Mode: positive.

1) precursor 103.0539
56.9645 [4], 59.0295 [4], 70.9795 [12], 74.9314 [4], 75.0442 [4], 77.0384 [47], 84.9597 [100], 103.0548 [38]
The ion is C8H7+. Possibly formed in the source. Some main peaks are unassigned, so the spectrum may be mixed. It comes off at 250 s.

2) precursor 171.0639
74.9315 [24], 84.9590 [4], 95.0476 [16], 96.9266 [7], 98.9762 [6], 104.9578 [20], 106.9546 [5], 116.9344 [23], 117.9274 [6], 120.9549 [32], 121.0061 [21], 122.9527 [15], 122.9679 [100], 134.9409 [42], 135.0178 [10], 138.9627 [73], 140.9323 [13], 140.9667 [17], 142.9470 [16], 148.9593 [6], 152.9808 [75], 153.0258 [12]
Likely inorganic or metal-containing ion. It comes off at 281 s.

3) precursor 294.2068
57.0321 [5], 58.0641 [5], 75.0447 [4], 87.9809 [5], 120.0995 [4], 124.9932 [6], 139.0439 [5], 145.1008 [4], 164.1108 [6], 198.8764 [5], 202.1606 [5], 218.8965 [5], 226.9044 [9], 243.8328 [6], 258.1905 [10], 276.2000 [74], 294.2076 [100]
Ion formula probably C17H28NO3+. It comes off at 301 s.

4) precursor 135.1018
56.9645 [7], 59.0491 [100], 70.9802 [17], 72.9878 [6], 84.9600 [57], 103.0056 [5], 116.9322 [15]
Ion formula probably C6H15O3+. The call may need more than this one scan. It comes off at 307 s.
Peaks: 59.0491: C3H7O+ (loss of C3H8O2)
Chance of each structure for C6H14O3 [M+H]+: 23% 2-(2-Ethoxyethoxy)ethanol, CCOCCOCCO | 77% not listed

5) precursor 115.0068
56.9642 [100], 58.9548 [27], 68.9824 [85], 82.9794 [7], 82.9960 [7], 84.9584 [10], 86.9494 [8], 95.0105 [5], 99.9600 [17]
Likely inorganic or metal-containing ion. It comes off at 311 s.

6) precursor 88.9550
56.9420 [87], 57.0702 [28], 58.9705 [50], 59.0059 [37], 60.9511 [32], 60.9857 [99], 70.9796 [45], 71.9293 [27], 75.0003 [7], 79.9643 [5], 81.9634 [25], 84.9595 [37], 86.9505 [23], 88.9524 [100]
Likely inorganic or metal-containing ion. It comes off at 324 s.

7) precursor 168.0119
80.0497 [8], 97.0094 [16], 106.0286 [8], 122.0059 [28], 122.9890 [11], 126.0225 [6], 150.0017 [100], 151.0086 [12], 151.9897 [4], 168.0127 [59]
Likely formula C7H5NO2S ([M+H]+, ion C7H6NO2S+). It comes off at 345 s.
Peaks: 168.0127: C7H6NO2S+ (precursor) | 151.0086: C7H5NOS+• | 150.0017: C7H4NOS+ (loss of H2O) | 122.0059: C6H4NS+ (loss of CH2O2) | 106.0286: C6H4NO+ (loss of CH2OS) | 80.0497: C5H6N+ (loss of C2O2S)

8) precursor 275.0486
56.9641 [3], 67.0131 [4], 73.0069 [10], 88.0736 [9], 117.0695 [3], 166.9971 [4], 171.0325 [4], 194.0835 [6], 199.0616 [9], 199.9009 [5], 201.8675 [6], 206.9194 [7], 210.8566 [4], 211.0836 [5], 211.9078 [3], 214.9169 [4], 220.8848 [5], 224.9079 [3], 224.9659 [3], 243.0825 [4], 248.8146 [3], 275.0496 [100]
[M+H]+ of C13H10N2O3S; best candidate, uncertain: Ensulizole, O=S(=O)(O)c1ccc2nc(-c3ccccc3)[nH]c2c1. It comes off at 382 s.

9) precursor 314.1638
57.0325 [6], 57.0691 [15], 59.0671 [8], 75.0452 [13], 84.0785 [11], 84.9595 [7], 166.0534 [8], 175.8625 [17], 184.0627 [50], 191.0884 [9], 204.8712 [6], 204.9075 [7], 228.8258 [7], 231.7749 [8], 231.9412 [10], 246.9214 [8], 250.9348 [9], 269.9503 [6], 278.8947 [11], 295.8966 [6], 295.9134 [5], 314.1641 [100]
Ion formula probably C12H28NO6S+. It comes off at 384 s.

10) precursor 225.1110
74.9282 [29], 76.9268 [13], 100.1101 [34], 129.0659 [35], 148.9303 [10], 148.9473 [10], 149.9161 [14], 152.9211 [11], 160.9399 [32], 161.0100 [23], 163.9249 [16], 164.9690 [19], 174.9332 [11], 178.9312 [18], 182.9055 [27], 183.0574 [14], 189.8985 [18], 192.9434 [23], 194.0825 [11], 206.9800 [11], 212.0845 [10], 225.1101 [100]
Unknown. It comes off at 385 s.

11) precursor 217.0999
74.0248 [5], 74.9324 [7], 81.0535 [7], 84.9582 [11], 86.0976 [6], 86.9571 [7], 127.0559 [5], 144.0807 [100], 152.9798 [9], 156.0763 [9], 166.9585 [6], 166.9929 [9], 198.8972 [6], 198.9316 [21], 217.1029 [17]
Unknown. It comes off at 387 s.

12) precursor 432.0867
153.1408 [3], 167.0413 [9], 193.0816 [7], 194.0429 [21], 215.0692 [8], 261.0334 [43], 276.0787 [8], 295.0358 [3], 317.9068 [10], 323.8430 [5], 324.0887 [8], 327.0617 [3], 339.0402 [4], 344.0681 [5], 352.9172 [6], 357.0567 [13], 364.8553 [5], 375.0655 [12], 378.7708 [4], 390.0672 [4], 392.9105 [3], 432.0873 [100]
Tentative formulas, best first: C19H18N3O7S+, score 0.50. It comes off at 399 s.

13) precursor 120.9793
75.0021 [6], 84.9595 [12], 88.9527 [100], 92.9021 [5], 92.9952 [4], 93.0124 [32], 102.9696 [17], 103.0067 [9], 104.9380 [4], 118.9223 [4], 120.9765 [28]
Losses from the precursor: H2O to 102.9696, CH4O to 88.9527. It comes off at 444 s.

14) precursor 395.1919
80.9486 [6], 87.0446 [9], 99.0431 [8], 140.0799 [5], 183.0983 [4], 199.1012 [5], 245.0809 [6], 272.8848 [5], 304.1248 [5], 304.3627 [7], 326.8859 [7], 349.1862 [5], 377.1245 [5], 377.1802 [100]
Ion formula probably C16H28N4NaO6+. It comes off at 457 s.
Peaks: 377.1802: C16H26N4NaO5+ (loss of H2O) | 349.1862: C15H26N4NaO4+ (loss of CH2O2) | 183.0983: C5H15N2O5+ | 140.0799: C4H11N3NaO+ | 87.0446: C4H7O2+

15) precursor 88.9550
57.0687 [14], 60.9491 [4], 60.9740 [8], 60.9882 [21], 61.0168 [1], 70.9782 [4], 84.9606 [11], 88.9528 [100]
Likely inorganic or metal-containing ion. It comes off at 461 s.

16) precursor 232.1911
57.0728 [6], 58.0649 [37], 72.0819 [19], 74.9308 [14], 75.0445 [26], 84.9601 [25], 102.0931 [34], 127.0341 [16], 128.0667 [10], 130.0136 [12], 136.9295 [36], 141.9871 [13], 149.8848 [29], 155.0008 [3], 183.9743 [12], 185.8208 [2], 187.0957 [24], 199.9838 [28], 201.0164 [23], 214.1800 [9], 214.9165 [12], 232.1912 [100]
Likely formula C12H25NO3 ([M+H]+, ion C12H26NO3+). Some main peaks are unassigned, so the spectrum may be mixed. It comes off at 471 s.

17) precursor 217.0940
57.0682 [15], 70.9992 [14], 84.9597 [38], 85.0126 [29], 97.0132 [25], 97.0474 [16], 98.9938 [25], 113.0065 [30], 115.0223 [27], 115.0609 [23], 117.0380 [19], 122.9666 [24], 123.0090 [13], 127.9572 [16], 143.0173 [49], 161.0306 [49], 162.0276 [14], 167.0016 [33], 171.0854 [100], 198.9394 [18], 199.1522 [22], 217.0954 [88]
Losses from the precursor: C4H8 to 161.0306. It comes off at 487 s.

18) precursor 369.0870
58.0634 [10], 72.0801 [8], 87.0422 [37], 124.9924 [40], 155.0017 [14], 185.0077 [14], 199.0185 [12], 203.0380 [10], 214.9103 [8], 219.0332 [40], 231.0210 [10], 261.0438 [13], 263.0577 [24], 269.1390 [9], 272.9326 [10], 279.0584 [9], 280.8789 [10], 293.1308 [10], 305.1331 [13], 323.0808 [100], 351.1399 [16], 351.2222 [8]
Tentative formulas, best first: C14H17N4O6S+, score 0.25. Losses from the precursor: CH2O2 to 323.0808. It comes off at 513 s.

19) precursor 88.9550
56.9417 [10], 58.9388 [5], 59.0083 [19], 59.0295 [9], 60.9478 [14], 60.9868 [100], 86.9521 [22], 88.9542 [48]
Likely inorganic or metal-containing ion. It comes off at 531 s.

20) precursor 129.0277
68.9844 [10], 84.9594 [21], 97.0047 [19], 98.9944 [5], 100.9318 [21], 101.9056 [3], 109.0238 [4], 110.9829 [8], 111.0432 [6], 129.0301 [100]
Likely inorganic or metal-containing ion. It comes off at 556 s.

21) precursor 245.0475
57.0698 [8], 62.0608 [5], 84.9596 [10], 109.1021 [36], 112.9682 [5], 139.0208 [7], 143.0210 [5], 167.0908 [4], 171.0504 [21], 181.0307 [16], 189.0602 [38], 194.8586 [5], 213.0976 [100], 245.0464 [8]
Losses from the precursor: CH2O2 + H2O to 181.0307. It comes off at 570 s.

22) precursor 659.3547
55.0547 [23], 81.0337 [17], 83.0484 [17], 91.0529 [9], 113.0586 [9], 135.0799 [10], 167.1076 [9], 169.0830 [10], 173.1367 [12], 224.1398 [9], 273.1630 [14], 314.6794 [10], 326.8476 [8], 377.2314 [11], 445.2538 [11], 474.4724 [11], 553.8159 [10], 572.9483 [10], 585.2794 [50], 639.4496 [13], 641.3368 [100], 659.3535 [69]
No annotation. It comes off at 585 s.

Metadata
Sample origin: Mus musculus
MS platform: 6545 Q-TOF LC/MS
Study design: Bronchoalveolar lavage fluid from mice with or without induced acute respiratory distress syndrome (ARDS) was profiled by untargeted metabolomics. ARDS mice were treated with engineered extracellular vesicles carrying IL10 or IL4, compared with LPS-only and sham groups and healthy controls.
Sample metadata: extract: chloroform-methanol-water (1:3:1); health: healthy; latitude and longitude as deposited: 40.00 N, 83.02 W; treatment: untreated; material: bronchoalveolar lavage fluid
Dataset: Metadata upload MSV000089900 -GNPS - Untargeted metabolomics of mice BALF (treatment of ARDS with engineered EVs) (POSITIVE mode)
